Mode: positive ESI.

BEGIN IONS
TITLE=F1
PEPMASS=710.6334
680.619 100 C42H82NO5+
710.630 48 precursor
684.612 17 C41H82NO6+
411.345 16 C25H47O4+
369.350 15 C27H45+
640.626 12 C40H82NO4+
439.378 10 C27H51O4+
467.409 8 C29H55O4+
521.457 7 C33H61O4+
465.393 6 C29H53O4+
493.424 6 C31H57O4+
437.362 5 C27H49O4+
549.484 3
495.440 3
523.472 3
692.639 3
367.335 2
551.504 2
END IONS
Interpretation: Ion formula probably C43H84NO6+. Class: Glycerolipids. This scan alone may not settle the call. tR 552 s.

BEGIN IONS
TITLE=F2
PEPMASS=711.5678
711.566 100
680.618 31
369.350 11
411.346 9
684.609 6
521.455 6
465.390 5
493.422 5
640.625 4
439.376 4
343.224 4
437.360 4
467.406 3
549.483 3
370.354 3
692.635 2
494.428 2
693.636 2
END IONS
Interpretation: Ion formula probably C47H76NaO3+. This scan alone may not settle the call. tR 552 s.

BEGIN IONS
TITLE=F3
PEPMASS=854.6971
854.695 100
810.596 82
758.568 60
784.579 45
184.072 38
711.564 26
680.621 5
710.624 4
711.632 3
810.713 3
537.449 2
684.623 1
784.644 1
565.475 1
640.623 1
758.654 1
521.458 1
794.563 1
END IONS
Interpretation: Ion formula probably C50H97NO7P+. Some main peaks are unassigned, so the spectrum may be mixed. tR 553 s.

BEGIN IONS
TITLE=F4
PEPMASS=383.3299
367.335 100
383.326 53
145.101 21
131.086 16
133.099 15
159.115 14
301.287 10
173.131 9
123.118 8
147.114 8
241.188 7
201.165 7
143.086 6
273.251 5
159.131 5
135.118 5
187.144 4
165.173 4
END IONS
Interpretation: Ranked ion formulas (unconfirmed): C27H43O+ (score 0.77, explains 54%). Under C27H43O+: peaks explained: 301.287 C22H37+, 201.165 C15H21+, 145.101 C11H13+, 143.086 C11H11+, 135.118 C10H15+, 131.086 C10H11+, 123.118 C9H15+. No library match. tR 553 s.

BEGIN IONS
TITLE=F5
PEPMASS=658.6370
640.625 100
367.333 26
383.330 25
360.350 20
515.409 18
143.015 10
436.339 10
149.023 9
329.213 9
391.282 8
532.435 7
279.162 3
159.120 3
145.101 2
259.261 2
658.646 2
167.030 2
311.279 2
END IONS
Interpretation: Losses from the precursor: H2O to 640.625. Ranked ion formulas (unconfirmed): C40H84NO5+ (score 0.33, explains 40%). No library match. tR 554 s.

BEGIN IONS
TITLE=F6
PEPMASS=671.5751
369.351 100 C27H45+
671.574 59 precursor
640.627 46
367.334 12 C27H43+
360.350 8
303.231 8 C20H31O2+
383.330 7 C27H43O+
515.411 6
161.132 4 C12H17+
147.115 3
135.116 3
329.212 3
436.342 2
243.209 2
391.286 2
175.147 2
259.241 2
149.131 2
END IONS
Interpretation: Probably CE 20:5, C47H74O2, as [M+H]+. tR 554 s.

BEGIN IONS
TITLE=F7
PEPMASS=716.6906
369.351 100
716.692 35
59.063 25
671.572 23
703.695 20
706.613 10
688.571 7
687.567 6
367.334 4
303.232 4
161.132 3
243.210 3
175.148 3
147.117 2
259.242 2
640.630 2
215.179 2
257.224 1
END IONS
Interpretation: Ranked ion formulas (unconfirmed): C47H90NO3+ (score 0.13, explains 52%). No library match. tR 554 s.

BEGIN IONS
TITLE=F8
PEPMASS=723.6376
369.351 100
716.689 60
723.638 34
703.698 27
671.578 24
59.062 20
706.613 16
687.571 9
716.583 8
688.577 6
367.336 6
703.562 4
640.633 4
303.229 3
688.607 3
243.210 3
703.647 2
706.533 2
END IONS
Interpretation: Ion formula probably C47H83N2O3+. This ion alone may not settle the call. tR 555 s.

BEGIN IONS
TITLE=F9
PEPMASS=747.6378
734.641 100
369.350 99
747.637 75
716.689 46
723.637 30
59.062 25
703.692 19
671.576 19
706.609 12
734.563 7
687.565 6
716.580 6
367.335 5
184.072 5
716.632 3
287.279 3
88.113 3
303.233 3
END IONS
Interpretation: Ion formula probably C49H83N2O3+. This ion alone may not settle the call. tR 555 s.

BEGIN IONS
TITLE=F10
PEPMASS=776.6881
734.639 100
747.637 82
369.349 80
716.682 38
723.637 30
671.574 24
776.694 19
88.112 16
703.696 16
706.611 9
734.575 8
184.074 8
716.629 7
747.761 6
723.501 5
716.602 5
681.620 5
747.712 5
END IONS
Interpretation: Losses from the precursor: C3H6 to 734.639. By mass alone: 88.112 C5H14N+. No confident formula. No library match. tR 555 s.

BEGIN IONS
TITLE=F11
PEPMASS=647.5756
369.351 100 C27H45+
647.574 74 precursor
360.352 54
161.132 9 C12H17+
279.231 7 C18H31O2+
147.117 7 C11H15+
175.147 4
135.117 3
243.210 3
149.132 3
259.243 3
215.178 3
257.225 3
367.337 3
273.257 2
359.294 2
203.180 2
229.195 2
END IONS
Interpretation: Probably CE 18:3, C45H74O2, as [M+H]+. tR 556 s.

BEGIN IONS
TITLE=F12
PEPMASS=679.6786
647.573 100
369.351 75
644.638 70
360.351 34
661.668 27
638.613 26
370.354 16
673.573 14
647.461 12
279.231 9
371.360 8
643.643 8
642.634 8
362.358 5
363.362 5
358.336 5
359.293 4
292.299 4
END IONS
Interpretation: Reads as inorganic or metal-containing ion. This scan alone may not settle the call. tR 556 s.

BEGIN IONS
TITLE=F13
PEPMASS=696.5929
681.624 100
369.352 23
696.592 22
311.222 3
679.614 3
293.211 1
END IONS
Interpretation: Ion formula probably C45H78NO4+. This scan alone may not settle the call. Some main peaks are unassigned, so the spectrum may be mixed. tR 557 s.

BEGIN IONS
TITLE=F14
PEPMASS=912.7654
906.728 100
862.745 47 C53H100NO7+
912.761 43 precursor
756.603 24
736.641 21 C45H86NO6+
895.734 20 C57H99O7+
184.073 14 C9H12O4+•
575.501 14 C37H67O4+
877.725 12 C57H97O6+
589.480 12 C37H65O5+
681.623 11
696.586 11
549.485 10 C35H65O4+
563.467 7 C35H63O5+
565.480 6 C35H65O5+
613.484 6 C39H65O5+
615.496 6 C39H67O5+
745.728 5
END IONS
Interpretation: Ion formula probably C57H102NO7+. This scan alone may not settle the call. tR 558 s.

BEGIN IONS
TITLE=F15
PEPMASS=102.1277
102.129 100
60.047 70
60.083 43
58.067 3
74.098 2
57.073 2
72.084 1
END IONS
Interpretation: Ion formula probably C6H16N+. tR 567 s.

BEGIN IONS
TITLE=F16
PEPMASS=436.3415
149.023 100 C8H5O3+
391.284 19 C24H39O4+
167.033 11 C8H7O4+
369.352 6
279.160 5 C16H23O4+
367.338 4
191.069 3
209.081 3
436.341 2 precursor
121.028 2
END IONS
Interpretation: C26H46NO4+; most likely C26H42O4 as [M+NH4]+. No structure assigned. Class: Benzene and substituted derivatives. This scan alone may not settle the call. tR 568 s.
Ranked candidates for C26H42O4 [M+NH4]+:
  10% Dinonyl phthalate, CCCCCCCCCOC(=O)c1ccccc1C(=O)OCCCCCCCCC
  5% Octyl decyl phthalate, CCCCCCCCCCOC(=O)c1ccccc1C(=O)OCCCCCCCC
  3% 1-O-heptyl 2-O-undecyl benzene-1,2-dicarboxylate, CCCCCCCCCCCOC(=O)c1ccccc1C(=O)OCCCCCCC
  3% bis(2-ethylheptyl) benzene-1,2-dicarboxylate, CCCCCC(CC)COC(=O)c1ccccc1C(=O)OCC(CC)CCCCC
  79% not listed

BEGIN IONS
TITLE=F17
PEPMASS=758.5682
758.570 100 precursor
712.643 65
467.409 38 C29H55O4+
439.377 37 C27H51O4+
184.073 26 C5H15NO4P+
495.439 23 C31H59O4+
523.470 21 C33H63O4+
680.619 15
687.564 12
369.349 3 C27H45+
663.567 3
551.500 2
411.347 1
211.205 1
239.235 1
478.386 1
END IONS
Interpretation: Ion formula probably C42H81NO8P+. tR 569 s.

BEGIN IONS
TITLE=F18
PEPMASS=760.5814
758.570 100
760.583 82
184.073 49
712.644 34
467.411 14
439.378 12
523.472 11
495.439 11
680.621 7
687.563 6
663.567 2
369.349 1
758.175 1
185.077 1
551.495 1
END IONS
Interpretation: The ion is C42H83NO8P+. tR 569 s.

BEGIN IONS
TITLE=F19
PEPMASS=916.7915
916.791 100 precursor
881.755 62 C57H101O6+
764.680 57 C47H90NO6+
617.510 17 C39H69O5+
899.756 13
764.587 11
603.531 10 C39H71O4+
601.516 10 C39H69O4+
599.499 8 C39H67O4+
619.525 7 C39H71O5+
577.516 7 C37H69O4+
615.497 4 C39H67O5+
579.529 4
575.501 4 C37H67O4+
467.408 4 C29H55O4+
547.471 4 C35H63O4+
625.513 4
493.423 3 C31H57O4+
END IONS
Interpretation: Ion formula probably C57H106NO7+. tR 571 s.

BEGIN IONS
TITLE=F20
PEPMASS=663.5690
369.350 100 C27H45+
663.565 47 precursor
295.223 43
515.409 26
277.216 20 C18H29O2+
143.015 18
329.216 13
147.113 7
243.211 6 C18H27+
179.142 6 C12H19O+
135.117 6 C10H15+
149.131 5 C11H17+
175.148 5 C13H19+
161.132 3
217.201 3
123.118 3
189.167 3
233.226 2
END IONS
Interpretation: C45H75O3+; most likely C45H74O3 as [M+H]+. No structure assigned. tR 572 s.
Ranked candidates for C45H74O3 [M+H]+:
  14% CCCCCc1oc(CCCCCCC(=O)OC2CCC3(C)C(=CCC4C3CCC3(C)C(C(C)CCCC(C)C)CCC43)C2)c(C)c1C
  86% not listed

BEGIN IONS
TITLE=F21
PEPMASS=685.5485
369.350 100
685.550 55 precursor
663.564 35
295.224 28
515.414 18
277.215 16
317.208 9 C18H30NaO3+
329.215 7
370.355 6
147.116 5 C11H15+
495.265 4
175.148 4 C13H19+
161.133 4 C12H17+
243.210 4
143.016 4
149.130 3
179.179 3
532.446 3
END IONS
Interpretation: C45H74NaO3+; most likely C45H74O3 as [M+Na]+. No structure assigned. tR 572 s.

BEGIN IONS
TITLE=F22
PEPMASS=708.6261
685.550 100
369.351 96 C27H45+
663.567 35 C45H75O3+
295.225 28 C18H31O3+
708.628 22 precursor
317.207 16
515.410 13
277.215 12 C18H29O2+
663.462 7
685.639 7
329.211 7 C21H29O3+
685.610 5
161.131 5
673.571 4
551.325 3
468.419 3
685.423 3
175.146 3
END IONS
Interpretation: C47H82NO3+; most likely C47H78O3 as [M+NH4]+. No structure assigned. tR 572 s.
Ranked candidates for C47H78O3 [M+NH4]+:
  7% CCCc1oc(CCCCCCCCCCC(=O)OC2CCC3(C)C(=CCC4C3CCC3(C)C(C(C)CCCC(C)C)CCC43)C2)c(C)c1C
  93% not listed

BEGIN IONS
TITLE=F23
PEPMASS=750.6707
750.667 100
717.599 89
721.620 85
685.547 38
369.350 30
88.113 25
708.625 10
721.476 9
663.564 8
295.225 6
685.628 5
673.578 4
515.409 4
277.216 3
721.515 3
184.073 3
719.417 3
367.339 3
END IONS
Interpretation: Losses from the precursor: C3H6 to 708.625. By mass alone: 88.113 C5H14N+. No confident formula. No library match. tR 573 s.

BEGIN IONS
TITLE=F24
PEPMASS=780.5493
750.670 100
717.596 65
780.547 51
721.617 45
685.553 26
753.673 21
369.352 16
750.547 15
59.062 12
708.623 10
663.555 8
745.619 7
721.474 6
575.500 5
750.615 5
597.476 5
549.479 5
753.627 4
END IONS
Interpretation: Ion formula probably C42H80NNaO8P+. Some main peaks are unassigned, so the spectrum may be mixed. tR 573 s.

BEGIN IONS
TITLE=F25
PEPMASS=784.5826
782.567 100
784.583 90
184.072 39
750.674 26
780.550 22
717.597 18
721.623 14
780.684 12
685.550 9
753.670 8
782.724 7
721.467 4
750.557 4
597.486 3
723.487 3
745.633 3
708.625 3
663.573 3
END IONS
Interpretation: Ion formula probably C44H83NO8P+. tR 573 s.

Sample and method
Species: Homo sapiens
Material: plasma
Dataset: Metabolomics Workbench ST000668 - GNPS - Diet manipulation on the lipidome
